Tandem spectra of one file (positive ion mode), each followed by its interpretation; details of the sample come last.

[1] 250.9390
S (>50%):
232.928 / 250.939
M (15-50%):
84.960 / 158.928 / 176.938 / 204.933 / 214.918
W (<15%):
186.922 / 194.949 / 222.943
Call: Likely inorganic or metal-containing ion. Retention time: 0.3 min.

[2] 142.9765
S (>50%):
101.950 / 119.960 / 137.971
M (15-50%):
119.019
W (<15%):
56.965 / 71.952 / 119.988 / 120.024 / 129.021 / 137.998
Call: Likely inorganic or metal-containing ion. Retention time: 0.3 min.

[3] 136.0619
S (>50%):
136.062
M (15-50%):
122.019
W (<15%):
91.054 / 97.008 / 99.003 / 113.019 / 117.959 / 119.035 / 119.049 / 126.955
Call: Ion formula C5H6N5+; adduct and structure open. Retention time: 0.4 min.

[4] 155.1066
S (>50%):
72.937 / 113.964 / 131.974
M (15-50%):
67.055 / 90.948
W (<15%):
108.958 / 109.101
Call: C9H15O2+; most likely C9H14O2 as [M+H]+. No structure assigned. Much of the strong signal is not assigned to this ion. Retention time: 2.6 min.

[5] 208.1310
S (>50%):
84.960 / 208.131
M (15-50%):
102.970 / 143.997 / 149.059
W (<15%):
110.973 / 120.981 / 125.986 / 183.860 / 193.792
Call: Ion formula C10H19NNaO2+; adduct and structure open. Another ion of the same compound would help confirm this. Much of the strong signal is not assigned to this ion. Retention time: 3.2 min.

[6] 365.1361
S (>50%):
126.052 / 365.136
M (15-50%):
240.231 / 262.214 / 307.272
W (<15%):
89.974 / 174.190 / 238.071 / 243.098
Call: Ion formula C20H22NaO5+; adduct and structure open. Another ion of the same compound would help confirm this. Retention time: 5.0 min.

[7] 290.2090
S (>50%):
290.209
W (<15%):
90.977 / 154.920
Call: Ion formula C16H29NNaO2+; adduct and structure open. Another ion of the same compound would help confirm this. Retention time: 5.4 min.

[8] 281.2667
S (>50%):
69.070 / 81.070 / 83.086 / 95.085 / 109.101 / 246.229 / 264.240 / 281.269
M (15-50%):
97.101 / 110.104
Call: Ion formula C18H34NO+; adduct and structure open. What was isolated is the M+1 isotope of that ion. Retention time: 5.9 min.

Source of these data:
Source given for the study: environmental samples
MS platform: Q Exactive
Method: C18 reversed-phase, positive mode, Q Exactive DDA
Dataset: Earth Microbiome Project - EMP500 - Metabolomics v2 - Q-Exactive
